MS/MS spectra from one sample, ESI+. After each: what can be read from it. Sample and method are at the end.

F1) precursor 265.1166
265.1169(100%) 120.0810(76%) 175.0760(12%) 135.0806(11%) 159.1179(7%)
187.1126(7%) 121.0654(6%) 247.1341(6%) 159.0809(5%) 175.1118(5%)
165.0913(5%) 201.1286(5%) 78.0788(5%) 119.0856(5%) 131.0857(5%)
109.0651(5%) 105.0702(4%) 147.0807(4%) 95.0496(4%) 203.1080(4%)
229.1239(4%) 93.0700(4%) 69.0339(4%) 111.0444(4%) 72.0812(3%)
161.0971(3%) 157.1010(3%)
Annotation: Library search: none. Formula: undetermined. Low-mass fragments fit 165.0913 C10H13O2+, 135.0806 C9H11O+, 131.0857 C10H11+, 121.0654 C8H9O+, 120.0810 C8H10N+, 119.0856 C9H11+, 109.0651 C7H9O+, 105.0702 C8H9+, 95.0496 C6H7O+. It comes off at 83 s.

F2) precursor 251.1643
177.0547(100%) 99.0443(95%)(C5H7O2+ loss of C10H16O) 105.0700(63%)(C8H9+ loss of C7H14O3) 145.0283(63%) 93.0700(53%)(C7H9+ loss of C8H14O3)
233.1536(46%)(C15H21O2+ loss of H2O) 123.0805(45%)(C8H11O+ loss of C7H12O2) 81.0703(44%)(C6H9+ loss of C9H14O3) 133.1012(43%)(C10H13+ loss of C5H10O3) 175.1118(43%)(C12H15O+ loss of C3H8O2)
145.1016(41%)(C11H13+ loss of C4H10O3) 157.1014(41%)(C12H13+ loss of C3H10O3) 119.0857(40%)(C9H11+ loss of C6H12O3) 135.0804(39%)(C9H11O+ loss of C6H12O2) 85.0648(38%)(C5H9O+ loss of C10H14O2)
109.0649(38%)(C7H9O+ loss of C8H14O2) 215.1442(37%)(C15H19O+ loss of 2 H2O) 89.0598(37%) 107.0854(36%)(C8H11+ loss of C7H12O3) 95.0857(35%)(C7H11+ loss of C8H12O3)
251.1645(33%)(precursor) 71.0495(31%)(C4H7O+ loss of C11H16O2) 111.0805(30%)(C7H11O+ loss of C8H12O2) 97.0649(29%)(C6H9O+ loss of C9H14O2) 125.0599(29%)(C7H9O2+ loss of C8H14O)
125.0963(29%)(C8H13O+ loss of C7H10O2) 149.0967(28%)(C10H13O+ loss of C5H10O2) 95.0492(27%)(C6H7O+ loss of C9H16O2)
Annotation: Composition C15H23O3+; not identified further. Estimated probability 1.00. It comes off at 184 s.

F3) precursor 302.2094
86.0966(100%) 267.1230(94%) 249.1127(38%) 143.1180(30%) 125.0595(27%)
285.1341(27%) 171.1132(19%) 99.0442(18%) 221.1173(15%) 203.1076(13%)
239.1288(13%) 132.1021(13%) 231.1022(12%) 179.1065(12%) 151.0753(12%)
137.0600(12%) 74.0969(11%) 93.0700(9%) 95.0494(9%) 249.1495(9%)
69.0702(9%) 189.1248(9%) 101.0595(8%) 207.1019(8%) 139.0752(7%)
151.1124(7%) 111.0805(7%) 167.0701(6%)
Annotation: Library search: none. Formula: undetermined. Low-mass fragments fit 171.1132 C8H15N2O2+, 151.1124 C10H15O+, 143.1180 C7H15N2O+, 137.0600 C8H9O2+, 132.1021 C6H14NO2+, 125.0595 C7H9O2+, 111.0805 C7H11O+, 101.0595 C5H9O2+, 99.0442 C5H7O2+, 95.0494 C6H7O+, 93.0700 C7H9+, 86.0966 C5H12N+, 74.0969 C4H12N+, 69.0702 C5H9+. It comes off at 151 s.

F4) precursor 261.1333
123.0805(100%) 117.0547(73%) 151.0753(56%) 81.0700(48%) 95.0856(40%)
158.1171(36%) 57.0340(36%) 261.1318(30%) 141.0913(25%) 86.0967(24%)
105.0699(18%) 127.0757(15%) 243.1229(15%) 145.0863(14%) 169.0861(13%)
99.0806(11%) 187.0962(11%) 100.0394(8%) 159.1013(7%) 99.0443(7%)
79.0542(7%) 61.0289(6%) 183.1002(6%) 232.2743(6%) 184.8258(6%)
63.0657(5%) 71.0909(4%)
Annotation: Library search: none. Formula: undetermined. Precursor loses H2O to 243.1229, C6H10O5 to 99.0806, C6H12O6 to 81.0700. Low-mass fragments fit 169.0861 C9H13O3+, 145.0863 C7H13O3+, 141.0913 C8H13O2+, 127.0757 C7H11O2+, 123.0805 C8H11O+, 117.0547 C5H9O3+, 100.0394 C4H6NO2+, 99.0806 C6H11O+, 99.0443 C5H7O2+, 95.0856 C7H11+, 86.0967 C5H12N+, 81.0700 C6H9+, 79.0542 C6H7+, 61.0289 C2H5O2+, 57.0340 C3H5O+. It comes off at 129 s.

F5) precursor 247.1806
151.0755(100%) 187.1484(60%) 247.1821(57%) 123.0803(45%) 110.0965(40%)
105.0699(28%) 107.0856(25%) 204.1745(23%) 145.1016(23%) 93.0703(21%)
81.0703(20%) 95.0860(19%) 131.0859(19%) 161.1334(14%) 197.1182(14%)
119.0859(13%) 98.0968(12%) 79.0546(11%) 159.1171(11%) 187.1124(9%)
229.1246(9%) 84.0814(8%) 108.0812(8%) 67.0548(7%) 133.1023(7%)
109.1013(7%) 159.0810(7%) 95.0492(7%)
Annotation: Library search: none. Formula: undetermined. Precursor loses HNCO to 204.1745. Low-mass fragments fit 159.1171 C12H15+, 145.1016 C11H13+, 131.0859 C10H11+, 123.0803 C8H11O+, 119.0859 C9H11+, 110.0965 C7H12N+, 109.1013 C8H13+, 108.0812 C7H10N+, 107.0856 C8H11+, 105.0699 C8H9+, 98.0968 C6H12N+, 95.0860 C7H11+, 95.0492 C6H7O+, 93.0703 C7H9+, 84.0814 C5H10N+, 81.0703 C6H9+, 79.0546 C6H7+. It comes off at 207 s.

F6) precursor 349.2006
349.2010(100%)(precursor) 99.0444(32%)(C5H7O2+) 85.0653(23%)(C5H9O+) 167.0348(22%)(C8H7O4+ loss of C12H22O) 123.0813(20%)(C8H11O+)
93.0702(17%)(C7H9+) 217.1443(17%)(C11H21O4+ loss of C9H8O) 95.0861(17%)(C7H11+) 135.0808(16%)(C9H11O+) 95.0497(15%)(C6H7O+)
121.0646(14%)(C8H9O+) 331.1904(14%)(C20H27O4+ loss of H2O) 121.1016(14%)(C9H13+) 107.0859(14%)(C8H11+) 183.1022(13%)(C10H15O3+ loss of C10H14O2)
149.0969(13%)(C10H13O+) 109.0653(12%)(C7H9O+) 111.0809(12%)(C7H11O+) 161.0966(12%)(C11H13O+ loss of C9H16O4) 165.0916(11%)(C10H13O2+ loss of C10H16O3)
313.1796(11%)(C20H25O3+ loss of 2 H2O) 101.0600(10%)(C5H9O2+) 147.0814(10%)(C10H11O+) 125.0968(10%)(C8H13O+) 163.1131(9%)
119.0860(9%)(C9H11+) 67.0547(8%)(C5H7+) 131.0867(8%)(C10H11+)
Annotation: C20H29O5+; most likely C20H28O5 as [M+H]+. No structure assigned. Estimated probability 0.84. It comes off at 195 s.

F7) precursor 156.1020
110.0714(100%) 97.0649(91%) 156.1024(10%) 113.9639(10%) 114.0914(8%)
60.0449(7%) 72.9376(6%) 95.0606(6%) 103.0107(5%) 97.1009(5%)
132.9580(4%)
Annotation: Composition C8H14NO2+; not identified further. It comes off at 614 s.

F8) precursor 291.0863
139.0392(100%)(C7H7O3+ loss of C8H8O3) 123.0443(45%)(C7H7O2+ loss of C8H8O4) 147.0439(20%)(C9H7O2+ loss of C6H8O4) 165.0553(16%)(C9H9O3+ loss of C6H6O3) 144.1027(9%)
92.8893(6%) 63.0352(5%)
Annotation: [M+H]+ of C15H14O6, probably epicatechin, Oc1cc(O)c2c(c1)OC(c1ccc(O)c(O)c1)C(O)C2. Estimated probability 0.82. It comes off at 52 s.
Possible structures for C15H14O6 [M+H]+ (probability): epicatechin, Oc1cc(O)c2c(c1)OC(c1ccc(O)c(O)c1)C(O)C2 (0.82) | something else (0.18)

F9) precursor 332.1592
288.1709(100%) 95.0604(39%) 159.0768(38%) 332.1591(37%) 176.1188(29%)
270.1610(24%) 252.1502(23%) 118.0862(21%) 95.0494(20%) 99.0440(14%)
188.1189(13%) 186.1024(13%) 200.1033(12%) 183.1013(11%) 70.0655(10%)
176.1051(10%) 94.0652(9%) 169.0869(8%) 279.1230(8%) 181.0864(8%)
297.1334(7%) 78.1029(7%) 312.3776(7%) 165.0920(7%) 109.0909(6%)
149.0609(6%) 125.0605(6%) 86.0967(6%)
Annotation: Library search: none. Formula: undetermined. Low-mass fragments fit 159.0768 C6H11N2O3+, 118.0862 C5H12NO2+, 99.0440 C5H7O2+, 95.0604 C5H7N2+, 95.0494 C6H7O+, 94.0652 C6H8N+, 86.0967 C5H12N+, 70.0655 C4H8N+. It comes off at 145 s.

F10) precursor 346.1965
86.0965(100%)(C5H12N+) 185.1650(72%)(C10H21N2O+ loss of C5H7NO5) 72.0812(53%)(C4H10N+) 213.1602(25%)(C11H21N2O2+ loss of C4H7NO4) 276.8979(6%)
70.0657(6%)(C4H8N+) 145.1264(6%) 247.8046(6%) 62.9278(5%)
Annotation: Tentatively Leu-Asp-Val, CC(C)CC(N)C(=O)NC(CC(=O)O)C(=O)NC(C(=O)O)C(C)C or a related isomer (C15H27N3O6, [M+H]+). Class: Polypeptides. Estimated probability 0.51. It comes off at 31 s.

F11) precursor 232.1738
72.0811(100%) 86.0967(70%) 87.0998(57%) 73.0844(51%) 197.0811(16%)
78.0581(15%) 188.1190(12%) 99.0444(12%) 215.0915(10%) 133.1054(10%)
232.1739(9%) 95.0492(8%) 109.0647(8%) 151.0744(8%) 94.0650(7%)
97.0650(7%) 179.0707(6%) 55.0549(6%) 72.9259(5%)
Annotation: Tentatively ValylIsoleucine, CCC(C)C(NC(=O)C(N)C(C)C)C(=O)O or a related isomer (C11H22N2O3, [M+H]+). What was isolated is the M+1 isotope of that ion. Estimated probability 0.51. It comes off at 48 s.

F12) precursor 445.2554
140.1073(100%)(C8H14NO+) 402.2485(33%)(C20H36NO7+ loss of HNCO) 95.0856(32%)(C7H11+) 97.1013(25%)(C7H13+) 227.1270(19%)
123.0805(17%)(C8H11O+) 123.0441(15%)(C7H7O2+) 189.1121(15%)(C9H17O4+) 125.0963(14%)(C8H13O+) 367.2121(13%)(C20H31O6+ loss of CH6N2O2)
245.1385(12%)(C12H21O5+) 93.0699(11%)(C7H9+) 99.0444(11%)(C5H7O2+) 107.0858(11%)(C8H11+) 81.0701(10%)(C6H9+)
384.2401(10%) 83.0496(9%)(C5H7O+) 95.0491(9%)(C6H7O+) 411.9591(8%) 406.9570(7%)
232.1548(7%)(C11H22NO4+) 133.1017(7%)(C10H13+) 429.1880(7%) 209.1189(7%) 189.9933(7%)
109.0649(7%)(C7H9O+) 59.0496(7%)(C3H7O+) 147.1175(7%)(C11H15+)
Annotation: C21H37N2O8+; most likely C21H36N2O8 as [M+H]+. No structure assigned. Estimated probability 0.90. It comes off at 206 s.

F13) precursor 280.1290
120.0810(100%)(C8H10N+ loss of C5H8N2O4) 166.0865(80%)(C9H12NO2+ loss of C4H6N2O2) 87.0556(19%)(C3H7N2O+ loss of C10H11NO3) 223.1088(15%)(C11H15N2O3+ loss of C2H3NO) 115.0504(12%)(C4H7N2O2+ loss of C9H11NO2)
177.1031(8%)(C10H13N2O+ loss of C3H5NO3) 86.0605(7%)(C4H8NO+ loss of C9H10N2O3) 87.0442(7%)(C4H7O2+ loss of C9H11N3O2) 52.8972(4%) 51.0580(4%)
Annotation: Likely Gly-Gly-Phe, NCC(=O)NCC(=O)NC(Cc1ccccc1)C(=O)O or a close isomer (C13H17N3O4, [M+H]+). Class: Carboxylic acids and derivatives. Estimated probability 0.74. It comes off at 64 s.
Possible structures for C13H17N3O4 [M+H]+ (probability): Gly-Gly-Phe, NCC(=O)NCC(=O)NC(Cc1ccccc1)C(=O)O (0.74) | something else (0.26)

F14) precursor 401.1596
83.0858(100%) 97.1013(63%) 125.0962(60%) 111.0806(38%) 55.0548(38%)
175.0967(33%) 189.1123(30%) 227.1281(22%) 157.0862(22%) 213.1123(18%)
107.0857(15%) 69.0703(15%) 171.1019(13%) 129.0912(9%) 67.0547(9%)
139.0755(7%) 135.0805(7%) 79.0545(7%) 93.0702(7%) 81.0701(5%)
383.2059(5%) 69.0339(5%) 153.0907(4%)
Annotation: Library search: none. Candidate ion formulas, none certain: C22H25O7+ 0.87. Under C22H25O7+: fragments: 227.1281 C12H19O4+, 213.1123 C11H17O4+, 189.1123 C9H17O4+, 175.0967 C8H15O4+, 171.1019 C9H15O3+, 157.0862 C8H13O3+, 153.0907 C9H13O2+, 139.0755 C8H11O2+, 135.0805 C9H11O+, 129.0912 C7H13O2+, 125.0962 C8H13O+, 111.0806 C7H11O+, 107.0857 C8H11+, 97.1013 C7H13+, 93.0702 C7H9+, 83.0858 C6H11+, 81.0701 C6H9+, 79.0545 C6H7+, 69.0703 C5H9+, 69.0339 C4H5O+, 67.0547 C5H7+, 55.0548 C4H7+. It comes off at 226 s.

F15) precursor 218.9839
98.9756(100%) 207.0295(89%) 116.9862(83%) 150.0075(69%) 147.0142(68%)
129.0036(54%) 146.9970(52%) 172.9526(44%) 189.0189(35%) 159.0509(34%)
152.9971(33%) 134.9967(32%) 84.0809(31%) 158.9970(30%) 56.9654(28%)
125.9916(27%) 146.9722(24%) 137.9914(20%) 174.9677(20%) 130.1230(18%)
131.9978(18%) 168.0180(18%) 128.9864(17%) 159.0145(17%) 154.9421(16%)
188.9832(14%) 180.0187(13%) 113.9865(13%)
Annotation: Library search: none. Formula: undetermined. It comes off at 14 s.

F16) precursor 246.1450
212.0920(100%) 166.0865(98%)(C9H12NO2+ loss of CH8N2O2) 141.1025(79%)(C7H13N2O+ loss of C3H7NO3) 86.0967(74%)(C5H12N+ loss of C5H8N2O4) 187.1081(63%)(C8H15N2O3+ loss of C2H5NO)
87.0555(50%)(C3H7N2O+ loss of C7H13NO3) 229.1188(37%)(C10H17N2O4+ loss of NH3) 143.1180(35%)(C7H15N2O+ loss of C3H5NO3) 132.1020(28%)(C6H14NO2+ loss of C4H6N2O2) 200.1409(25%)
69.0704(21%)(C5H9+ loss of C5H11N3O4) 110.0237(18%)(C5H4NO2+ loss of C5H16N2O2) 183.1128(18%)(C9H15N2O2+ loss of CH5NO2) 98.0237(14%)(C4H4NO2+ loss of C6H16N2O2) 84.0810(11%)(C5H10N+ loss of C5H10N2O4)
113.1076(10%)(C6H13N2+ loss of C4H7NO4) 155.1183(10%)(C8H15N2O+ loss of C2H5NO3) 124.0394(8%)(C6H6NO2+ loss of C4H14N2O2) 246.1443(6%)(precursor) 85.0400(6%)(C3H5N2O+ loss of C7H15NO3)
169.0973(6%)(C8H13N2O2+ loss of C2H7NO2) 211.1086(5%)(C10H15N2O3+ loss of H2O + NH3) 212.1124(5%) 171.1132(4%)(C8H15N2O2+ loss of C2H5NO2) 132.0291(4%)(C4H6NO4+ loss of C6H14N2)
201.1233(4%)(C9H17N2O3+ loss of CH3NO)
Annotation: C10H20N3O4+; most likely C10H19N3O4 as [M+H]+. No structure assigned. Class: Carboxylic acids and derivatives. Estimated probability 0.99. It comes off at 30 s.
Possible structures for C10H19N3O4 [M+H]+ (probability): Asparaginyl-Isoleucine, CCC(C)C(NC(=O)C(N)CC(N)=O)C(=O)O (0.18) | Asn-Leu, CC(C)CC(NC(=O)C(N)CC(N)=O)C(=O)O (0.04) | something else (0.78)

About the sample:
Organism or sample type: Homo sapiens
Acquired on: Q Exactive
Sample: material: skin swab
Data set: Pharm vs Control Skin study
MassIVE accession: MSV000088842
